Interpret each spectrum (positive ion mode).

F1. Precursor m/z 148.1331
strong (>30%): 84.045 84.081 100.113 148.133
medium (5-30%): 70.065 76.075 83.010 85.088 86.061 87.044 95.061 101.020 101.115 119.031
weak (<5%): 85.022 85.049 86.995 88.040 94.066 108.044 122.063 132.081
Ion formula probably C7H18NO2+. Retention time: 17 s.

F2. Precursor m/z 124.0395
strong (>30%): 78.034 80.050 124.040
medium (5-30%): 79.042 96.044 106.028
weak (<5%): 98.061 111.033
[M+H]+ of C6H5NO2, probably nicotinic acid, O=C(O)c1cccnc1. Retention time: 21 s.
Chance of each structure for C6H5NO2 [M+H]+: 89% nicotinic acid, O=C(O)c1cccnc1; 11% not listed
Peak assignments: 124.040 C6H6NO2+ (precursor); 106.028 C6H4NO+ loss of H2O; 96.044 C5H6NO+ loss of CO; 80.050 C5H6N+ loss of CO2; 79.042 C5H5N+•; 78.034 C5H4N+ loss of CH2O2

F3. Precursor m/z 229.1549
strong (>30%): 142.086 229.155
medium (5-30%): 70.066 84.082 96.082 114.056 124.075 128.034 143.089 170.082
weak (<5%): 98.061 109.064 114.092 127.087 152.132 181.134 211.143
Tentatively Tmap, CC(C(=O)N1CCCC1C(=O)[O-])[N+](C)(C)C (C11H21N2O3, [M]+). Retention time: 27 s.
Chance of each structure: 63% Tmap, CC(C(=O)N1CCCC1C(=O)[O-])[N+](C)(C)C as [M]+; 3% C[N+](C)(C)CCC(=O)N1CCCC1C(=O)O as [M]+ (in silico); 34% not listed
Peak assignments: 229.155 C11H21N2O3+ (precursor); 181.134 C10H17N2O+ loss of CH4O2; 170.082 C8H12NO3+ loss of C3H9N; 142.086 C7H12NO2+ loss of C4H9NO; 128.034 C5H6NO3+ loss of C6H15N; 127.087 C6H11N2O+ loss of C5H10O2; 124.075 C7H10NO+ loss of C4H11NO2; 114.056 C5H8NO2+ loss of C6H13NO; 98.061 C5H8NO+ loss of C6H13NO2; 96.082 C6H10N+ loss of C5H11NO3; 84.082 C5H10N+ loss of C6H11NO3; 70.066 C4H8N+ loss of C7H13NO3

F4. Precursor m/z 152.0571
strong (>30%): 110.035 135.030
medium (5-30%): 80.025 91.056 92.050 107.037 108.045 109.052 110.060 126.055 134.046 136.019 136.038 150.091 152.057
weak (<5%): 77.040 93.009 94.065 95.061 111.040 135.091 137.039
Ion formula C5H6N5O+; adduct and structure open. This scan alone may not settle the call. Retention time: 33 s.
Peak assignments: 152.057 C5H6N5O+ (precursor); 136.038 C5H4N4O+•; 135.030 C5H3N4O+ loss of NH3; 134.046 C5H4N5+ loss of H2O; 110.035 C4H4N3O+ loss of CH2N2; 109.052 C4H5N4+ loss of HNCO; 93.009 C4HN2O+ loss of CH5N3; 80.025 C3H2N3+ loss of C2H4N2O

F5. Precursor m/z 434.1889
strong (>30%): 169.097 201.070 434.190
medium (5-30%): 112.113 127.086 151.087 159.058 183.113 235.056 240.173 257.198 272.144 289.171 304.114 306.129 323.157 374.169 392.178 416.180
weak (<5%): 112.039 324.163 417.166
C17H32N5O4S2+; most likely C17H31N5O4S2 as [M+H]+. No structure assigned. Class: Carboxylic acids and derivatives. Retention time: 38 s.
Peak assignments: 434.190 C17H32N5O4S2+ (precursor); 417.166 C17H29N4O4S2+ loss of NH3; 416.180 C17H30N5O3S2+ loss of H2O; 392.178 C15H30N5O3S2+ loss of C2H2O; 374.169 C15H28N5O2S2+ loss of C2H4O2; 323.157 C12H27N4O2S2+ loss of C5H5NO2; 257.198 C12H25N4O2+ loss of C5H7NO2S2; 183.113 C9H15N2O2+; 169.097 C8H13N2O2+; 159.058 C6H11N2OS+; 151.087 C8H11N2O+; 127.086 C6H11N2O+; 112.113 C7H14N+; 112.039 C5H6NO2+

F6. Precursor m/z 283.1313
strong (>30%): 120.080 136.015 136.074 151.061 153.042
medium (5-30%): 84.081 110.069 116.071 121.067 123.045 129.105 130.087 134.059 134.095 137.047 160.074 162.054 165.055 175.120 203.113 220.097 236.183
Ion formula probably C13H19N2O5+. This scan alone may not settle the call. Retention time: 39 s.
Chance of each structure for C13H18N2O5 [M+H]+: 30% Thr-Tyr, CC(O)C(N)C(=O)NC(Cc1ccc(O)cc1)C(=O)O; 70% not listed
Peak assignments: 220.097 C12H14NO3+ loss of CH5NO2; 165.055 C9H9O3+ loss of C4H10N2O2; 162.054 C9H8NO2+ loss of C4H11NO3; 153.042 C7H7NO3+•; 137.047 C7H7NO2+•; 136.015 C7H4O3+•; 134.059 C8H8NO+ loss of C5H11NO4; 130.087 C6H12NO2+ loss of C7H7NO3; 120.080 C8H10N+ loss of C5H9NO5; 116.071 C5H10NO2+ loss of C8H9NO3; 84.081 C5H10N+ loss of C8H9NO5

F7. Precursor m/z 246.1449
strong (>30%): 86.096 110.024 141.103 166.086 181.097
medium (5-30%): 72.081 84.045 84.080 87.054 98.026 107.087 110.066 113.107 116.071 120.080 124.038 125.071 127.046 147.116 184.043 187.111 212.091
Ion formula probably C10H20N3O4+. Retention time: 44 s.
Chance of each structure for C10H19N3O4 [M+H]+: 23% Asn-Leu, CC(C)CC(NC(=O)C(N)CC(N)=O)C(=O)O; 9% Asparaginyl-Isoleucine, CCC(C)C(NC(=O)C(N)CC(N)=O)C(=O)O; 68% not listed
Peak assignments: 181.097 C9H13N2O2+ loss of CH7NO2; 166.086 C9H12NO2+ loss of CH8N2O2; 141.103 C7H13N2O+ loss of C3H7NO3; 125.071 C6H9N2O+ loss of C4H11NO3; 124.038 C6H6NO2+ loss of C4H14N2O2; 116.071 C5H10NO2+ loss of C5H10N2O2; 113.107 C6H13N2+ loss of C4H7NO4; 110.024 C5H4NO2+ loss of C5H16N2O2; 87.054 C3H7N2O+ loss of C7H13NO3; 86.096 C5H12N+ loss of C5H8N2O4; 84.080 C5H10N+ loss of C5H10N2O4; 84.045 C4H6NO+ loss of C6H14N2O3; 72.081 C4H10N+ loss of C6H10N2O4

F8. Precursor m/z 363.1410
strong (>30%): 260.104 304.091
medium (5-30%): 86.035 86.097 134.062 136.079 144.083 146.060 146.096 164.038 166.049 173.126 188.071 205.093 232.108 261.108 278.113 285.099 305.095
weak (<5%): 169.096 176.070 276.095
Small ions: 86.097 C5H12N+. Retention time: 88 s.

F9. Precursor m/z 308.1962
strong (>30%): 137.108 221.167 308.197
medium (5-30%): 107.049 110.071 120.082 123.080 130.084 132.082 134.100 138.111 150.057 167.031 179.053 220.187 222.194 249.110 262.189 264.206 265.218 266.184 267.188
C16H26N3O3+; most likely C16H25N3O3 as [M+H]+. No structure assigned. This scan alone may not settle the call. Retention time: 90 s.
Peak assignments: 308.197 C16H26N3O3+ (precursor); 264.206 C15H26N3O+ loss of CO2; 221.167 C13H21N2O+ loss of C3H5NO2; 137.108 C8H13N2+ loss of C8H13NO3; 132.082 C9H10N+ loss of C7H16N2O3; 123.080 C8H11O+ loss of C8H15N3O2; 120.082 C8H10N+ loss of C8H16N2O3; 110.071 C5H8N3+ loss of C11H18O3; 107.049 C7H7O+

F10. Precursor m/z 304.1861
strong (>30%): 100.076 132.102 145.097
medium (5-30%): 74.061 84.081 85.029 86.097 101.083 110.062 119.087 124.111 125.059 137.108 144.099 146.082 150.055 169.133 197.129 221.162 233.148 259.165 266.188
C13H26N3O5+; most likely C13H25N3O5 as [M+H]+. No structure assigned. Retention time: 106 s.
Peak assignments: 259.165 C12H23N2O4+ loss of CH3NO; 233.148 C10H21N2O4+ loss of C3H5NO; 197.129 C10H17N2O2+ loss of C3H9NO3; 169.133 C9H17N2O+ loss of C4H9NO4; 150.055 C8H8NO2+ loss of C5H18N2O3; 146.082 C6H12NO3+ loss of C7H14N2O2; 145.097 C6H13N2O2+ loss of C7H13NO3; 137.108 C8H13N2+ loss of C5H13NO5; 132.102 C6H14NO2+ loss of C7H12N2O3; 125.059 C7H9O2+ loss of C6H17N3O3; 124.111 C8H14N+ loss of C5H12N2O5; 100.076 C5H10NO+; 86.097 C5H12N+; 85.029 C4H5O2+; 84.081 C5H10N+; 74.061 C3H8NO+

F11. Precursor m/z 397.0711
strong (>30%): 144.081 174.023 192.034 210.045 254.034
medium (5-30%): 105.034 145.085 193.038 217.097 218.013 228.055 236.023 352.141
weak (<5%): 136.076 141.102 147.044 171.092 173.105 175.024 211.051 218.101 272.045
Tentative formulas, best first: C16H17N2O8S+ (score 0.17, explains 96%). Small ions: 144.081 C10H10N+. Retention time: 129 s.

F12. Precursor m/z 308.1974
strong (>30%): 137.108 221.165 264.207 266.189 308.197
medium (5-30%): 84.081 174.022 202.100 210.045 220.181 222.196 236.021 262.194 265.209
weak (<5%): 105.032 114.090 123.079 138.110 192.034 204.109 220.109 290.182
Ion formula probably C16H26N3O3+. This scan alone may not settle the call. Retention time: 129 s.
Peak assignments: 308.197 C16H26N3O3+ (precursor); 264.207 C15H26N3O+ loss of CO2; 222.196 C13H24N3+ loss of C3H2O3; 221.165 C13H21N2O+ loss of C3H5NO2; 220.181 C13H22N3+ loss of C3H4O3; 220.109 C11H14N3O2+ loss of C5H12O; 202.100 C13H14O2+•; 137.108 C8H13N2+ loss of C8H13NO3; 114.090 C6H12NO+ loss of C10H14N2O2; 84.081 C5H10N+

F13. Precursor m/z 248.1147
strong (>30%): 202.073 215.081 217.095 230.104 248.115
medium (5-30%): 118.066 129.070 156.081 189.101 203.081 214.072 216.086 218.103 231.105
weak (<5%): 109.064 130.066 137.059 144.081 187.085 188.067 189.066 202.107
C11H14N5O2+; most likely C11H13N5O2 as [M+H]+. No structure assigned. This scan alone may not settle the call. Retention time: 131 s.
Chance of each structure for C11H13N5O2 [M+H]+: 12% CC(CO)c1cn2c3nc[nH]c3c(=O)n(C)c2n1 (in silico); 88% not listed
Peak assignments: 248.115 C11H14N5O2+ (precursor); 230.104 C11H12N5O+ loss of H2O; 218.103 C10H12N5O+ loss of CH2O; 217.095 C10H11N5O+•; 215.081 C10H9N5O+•; 214.072 C10H8N5O+ loss of CH6O; 202.073 C9H8N5O+ loss of C2H6O; 189.066 C10H9N2O2+ loss of CH5N3; 130.066 C9H8N+ loss of C2H6N4O2; 118.066 C8H8N+ loss of C3H6N4O2; 109.064 C7H9O+ loss of C4H5N5O

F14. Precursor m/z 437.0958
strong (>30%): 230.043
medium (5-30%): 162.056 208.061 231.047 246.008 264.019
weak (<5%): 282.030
Ion formula probably C20H18N2NaO8+. Retention time: 142 s.
Peak assignments: 230.043 C10H9NNaO4+; 208.061 C10H10NO4+; 162.056 C9H8NO2+

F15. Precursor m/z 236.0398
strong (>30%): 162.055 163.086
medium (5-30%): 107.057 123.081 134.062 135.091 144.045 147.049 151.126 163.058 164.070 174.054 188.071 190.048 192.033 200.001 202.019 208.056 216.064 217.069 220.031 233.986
No annotation. Retention time: 143 s.

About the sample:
Organism or sample type: Mus musculus
Mass spectrometer: maXis
Preparation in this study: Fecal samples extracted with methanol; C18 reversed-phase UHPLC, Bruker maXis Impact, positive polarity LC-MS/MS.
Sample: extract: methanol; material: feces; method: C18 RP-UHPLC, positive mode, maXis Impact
Dataset: SEED Mouse Fecal
MassIVE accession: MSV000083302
